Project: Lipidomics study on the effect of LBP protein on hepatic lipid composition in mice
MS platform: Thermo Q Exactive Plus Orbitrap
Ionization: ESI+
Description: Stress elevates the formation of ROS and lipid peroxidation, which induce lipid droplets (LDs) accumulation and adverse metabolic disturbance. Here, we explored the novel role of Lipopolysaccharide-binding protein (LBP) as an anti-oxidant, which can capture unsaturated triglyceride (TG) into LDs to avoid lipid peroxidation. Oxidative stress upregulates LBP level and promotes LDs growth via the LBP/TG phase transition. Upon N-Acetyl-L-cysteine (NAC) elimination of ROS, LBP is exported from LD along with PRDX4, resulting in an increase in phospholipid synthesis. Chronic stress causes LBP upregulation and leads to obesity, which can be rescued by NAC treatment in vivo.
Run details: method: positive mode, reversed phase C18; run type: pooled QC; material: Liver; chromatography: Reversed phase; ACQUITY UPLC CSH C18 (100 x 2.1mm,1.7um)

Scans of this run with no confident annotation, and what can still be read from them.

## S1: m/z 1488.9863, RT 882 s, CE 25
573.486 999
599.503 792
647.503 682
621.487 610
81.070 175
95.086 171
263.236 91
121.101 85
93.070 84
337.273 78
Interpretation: Tentative composition C83H144NO17P2+. Much of the strong signal is not assigned to this ion.

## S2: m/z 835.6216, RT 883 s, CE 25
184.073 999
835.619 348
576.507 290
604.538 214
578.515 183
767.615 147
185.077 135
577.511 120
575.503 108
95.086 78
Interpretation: Low-mass fragments fit 95.086 C7H11+. Formula: undetermined. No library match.

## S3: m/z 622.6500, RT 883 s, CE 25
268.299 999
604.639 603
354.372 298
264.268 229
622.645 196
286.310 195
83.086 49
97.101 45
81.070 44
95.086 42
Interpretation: Ion C41H84NO2+, likely [M+H]+ of C41H83NO2; structure open.

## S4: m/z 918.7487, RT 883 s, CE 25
81.070 999 C6H9+
95.086 982 C7H11+
601.517 869
102.128 611
109.101 590 C8H13+
599.502 579
573.487 574 C37H65O4+
121.101 563 C9H13+
577.519 524 C37H69O4+
93.070 459 C7H9+
Interpretation: Tentative composition C59H100NO6+. This scan alone may not settle the call. Confidence 0.82.

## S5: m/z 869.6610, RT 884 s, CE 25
869.662 999 precursor
589.421 54
669.486 51 C43H66NaO4+
541.421 48
519.439 32 C31H60NaO4+
351.228 24
567.439 19 C35H60NaO4+
81.070 16 C6H9+
647.502 16 C41H68NaO4+
613.484 16
Interpretation: The ion is C55H90NaO6+. Class: Glycerolipids. Another ion of the same compound would help confirm this. Confidence 0.94.

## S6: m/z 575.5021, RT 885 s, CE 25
575.502 999 precursor
95.086 259 C7H11+
81.070 215 C6H9+
109.101 152 C8H13+
123.117 98 C9H15+
83.086 93 C6H11+
85.102 82 C6H13+
239.236 71
263.236 68
97.101 62 C7H13+
Interpretation: Tentative composition C37H67O4+.

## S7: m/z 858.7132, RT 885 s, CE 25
601.518 999 C39H69O4+
547.471 536 C35H63O4+
88.112 370
95.086 89 C7H11+
81.070 88 C6H9+
184.073 84
599.503 64 C39H67O4+
109.101 53 C8H13+
121.101 51 C9H13+
573.487 49 C37H65O4+
Interpretation: Tentative composition C53H96NO7+. Confidence 0.58.

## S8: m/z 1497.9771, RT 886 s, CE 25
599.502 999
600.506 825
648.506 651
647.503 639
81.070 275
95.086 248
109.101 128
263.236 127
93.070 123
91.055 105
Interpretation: The ion is C85H143O17P2+. Much of the strong signal is not assigned to this ion.

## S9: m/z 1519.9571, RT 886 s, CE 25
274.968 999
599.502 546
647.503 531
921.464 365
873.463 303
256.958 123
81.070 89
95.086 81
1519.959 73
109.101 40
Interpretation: Probably CL 76:12, C85H142O17P2, as [M+Na]+. Much of the strong signal is not assigned to this ion.

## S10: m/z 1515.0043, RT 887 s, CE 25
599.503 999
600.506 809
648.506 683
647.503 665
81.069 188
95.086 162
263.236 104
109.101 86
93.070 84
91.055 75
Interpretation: Tentative composition C85H146NO17P2+. Much of the strong signal is not assigned to this ion.

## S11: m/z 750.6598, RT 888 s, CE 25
477.393 999 C30H53O4+
453.393 972 C28H53O4+
575.503 834 C37H67O4+
88.113 318
95.086 204 C7H11+
451.378 201 C28H51O4+
81.070 199 C6H9+
491.409 197 C31H55O4+
561.487 180 C36H65O4+
141.127 180 C9H17O+
Interpretation: Tentative composition C46H88NO6+. Confidence 0.87.

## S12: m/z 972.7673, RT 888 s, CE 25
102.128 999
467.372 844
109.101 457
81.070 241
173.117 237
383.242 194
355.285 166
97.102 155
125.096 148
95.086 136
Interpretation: Low-mass fragments fit 109.101 C8H13+, 102.128 C6H16N+, 97.102 C7H13+, 95.086 C7H11+, 81.070 C6H9+. Formula: undetermined. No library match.

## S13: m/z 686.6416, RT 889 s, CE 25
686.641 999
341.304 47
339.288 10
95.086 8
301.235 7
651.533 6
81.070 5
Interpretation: The ion is C43H85NNaO3+. Another ion of the same compound would help confirm this.

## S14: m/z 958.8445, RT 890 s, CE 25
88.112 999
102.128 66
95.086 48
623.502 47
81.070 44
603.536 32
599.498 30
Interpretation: Low-mass fragments fit 102.128 C6H16N+, 88.112 C5H14N+. Formula: undetermined. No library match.

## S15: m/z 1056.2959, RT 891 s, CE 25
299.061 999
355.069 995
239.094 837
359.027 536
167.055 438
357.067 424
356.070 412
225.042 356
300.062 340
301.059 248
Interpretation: Likely siloxane background ion. Confidence 0.95.

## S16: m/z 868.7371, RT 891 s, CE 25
95.086 999 C7H11+
109.101 982 C8H13+
81.070 822 C6H9+
574.490 680
521.451 526
549.488 523 C35H65O4+
123.117 459 C9H15+
467.372 408
439.340 390
301.226 386
Interpretation: Tentative composition C55H98NO6+. Confidence 0.86.

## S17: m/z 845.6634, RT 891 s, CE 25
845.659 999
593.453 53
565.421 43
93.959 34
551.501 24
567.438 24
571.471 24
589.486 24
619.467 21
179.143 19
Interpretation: Formula: undetermined. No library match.

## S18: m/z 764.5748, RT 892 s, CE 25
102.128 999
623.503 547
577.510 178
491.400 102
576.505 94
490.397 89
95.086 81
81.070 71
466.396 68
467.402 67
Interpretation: Low-mass fragments fit 102.128 C6H16N+, 95.086 C7H11+, 81.070 C6H9+. Formula: undetermined. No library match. The spectrum may be mixed.

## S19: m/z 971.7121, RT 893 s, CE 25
971.708 999 precursor
643.469 102 C41H64NaO4+
669.485 102 C43H66NaO4+
691.469 63 C45H64NaO4+
107.964 36
647.503 28
621.488 23
351.229 23 C22H32NaO2+
81.070 20 C6H9+
95.086 16 C7H11+
Interpretation: Tentative composition C63H96NaO6+.

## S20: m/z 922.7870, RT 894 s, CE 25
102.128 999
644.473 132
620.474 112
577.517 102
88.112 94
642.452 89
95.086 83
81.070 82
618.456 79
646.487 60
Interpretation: Low-mass fragments fit 102.128 C6H16N+, 95.086 C7H11+, 88.112 C5H14N+, 81.070 C6H9+. Formula: undetermined. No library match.

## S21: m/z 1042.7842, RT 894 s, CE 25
697.518 999 C47H69O4+
91.055 391 C7H7+
131.085 333 C10H11+
93.070 306 C7H9+
119.086 270 C9H11+
105.070 260 C8H9+
79.055 240 C6H7+
117.070 232 C9H9+
145.101 223 C11H13+
81.070 216 C6H9+
Interpretation: Ion C69H104NO6+, likely [M+NH4]+ of C69H100O6; structure open. Confidence 0.86.

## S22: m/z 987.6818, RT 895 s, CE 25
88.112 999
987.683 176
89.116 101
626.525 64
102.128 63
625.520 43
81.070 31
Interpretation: The ion is C63H96KO6+. Another ion of the same compound would help confirm this. Much of the strong signal is not assigned to this ion.

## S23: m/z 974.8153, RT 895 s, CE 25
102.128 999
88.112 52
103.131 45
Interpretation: Tentative composition C63H108NO6+. Confidence 0.83.

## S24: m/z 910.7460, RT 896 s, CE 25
599.502 999 C39H67O4+
88.112 121
81.070 90 C6H9+
95.086 79 C7H11+
263.236 58 C18H31O+
109.101 46 C8H13+
123.117 41 C9H15+
121.101 30
Interpretation: Tentative composition C57H100NO7+.

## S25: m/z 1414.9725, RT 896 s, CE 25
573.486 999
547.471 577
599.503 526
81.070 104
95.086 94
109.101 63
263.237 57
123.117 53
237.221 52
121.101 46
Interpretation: Tentative composition C77H142NO17P2+. Much of the strong signal is not assigned to this ion.

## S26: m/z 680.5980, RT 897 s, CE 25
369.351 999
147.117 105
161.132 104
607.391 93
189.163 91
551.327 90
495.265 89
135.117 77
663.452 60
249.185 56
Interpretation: Low-mass fragments fit 161.132 C12H17+, 147.117 C11H15+, 135.117 C10H15+. Formula: undetermined. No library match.

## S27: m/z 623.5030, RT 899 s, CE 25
623.503 999 precursor
337.273 562
95.086 376 C7H11+
81.070 366 C6H9+
91.055 235 C7H7+
93.070 206 C7H9+
119.085 190 C9H11+
109.101 179 C8H13+
133.101 173 C10H13+
105.070 165 C8H9+
Interpretation: The ion is C41H67O4+. Class: Glycerolipids. Confidence 0.97.

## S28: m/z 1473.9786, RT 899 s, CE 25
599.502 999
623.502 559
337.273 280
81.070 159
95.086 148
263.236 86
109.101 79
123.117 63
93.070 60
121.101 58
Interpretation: The ion is C83H143O17P2+. Much of the strong signal is not assigned to this ion.

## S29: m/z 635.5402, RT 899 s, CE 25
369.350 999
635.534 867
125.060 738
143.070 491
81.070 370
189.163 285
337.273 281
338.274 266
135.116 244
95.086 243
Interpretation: Low-mass fragments fit 95.086 C7H11+, 81.070 C6H9+. Formula: undetermined. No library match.

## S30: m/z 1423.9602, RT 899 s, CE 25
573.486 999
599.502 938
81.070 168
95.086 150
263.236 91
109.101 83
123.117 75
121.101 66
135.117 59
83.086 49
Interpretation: The ion is C79H141O17P2+. Much of the strong signal is not assigned to this ion.

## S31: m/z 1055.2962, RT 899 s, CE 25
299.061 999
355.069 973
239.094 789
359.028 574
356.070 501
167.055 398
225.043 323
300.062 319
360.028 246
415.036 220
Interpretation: Likely siloxane background ion. Confidence 0.95.

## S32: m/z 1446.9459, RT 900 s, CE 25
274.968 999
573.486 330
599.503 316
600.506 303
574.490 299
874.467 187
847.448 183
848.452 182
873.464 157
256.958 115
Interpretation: Tentative composition C79H140NaO17P2+. What was isolated is the M+1 isotope of that ion.

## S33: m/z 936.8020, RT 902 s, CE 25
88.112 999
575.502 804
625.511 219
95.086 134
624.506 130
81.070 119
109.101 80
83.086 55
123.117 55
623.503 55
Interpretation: Low-mass fragments fit 123.117 C9H15+, 109.101 C8H13+, 95.086 C7H11+, 88.112 C5H14N+, 83.086 C6H11+, 81.070 C6H9+. Formula: undetermined. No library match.

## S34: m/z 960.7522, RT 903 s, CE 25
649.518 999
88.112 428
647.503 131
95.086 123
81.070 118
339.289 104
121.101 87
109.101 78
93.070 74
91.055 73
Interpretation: Low-mass fragments fit 121.101 C9H13+, 109.101 C8H13+, 95.086 C7H11+, 93.070 C7H9+, 91.055 C7H7+, 88.112 C5H14N+, 81.070 C6H9+. Formula: undetermined. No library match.
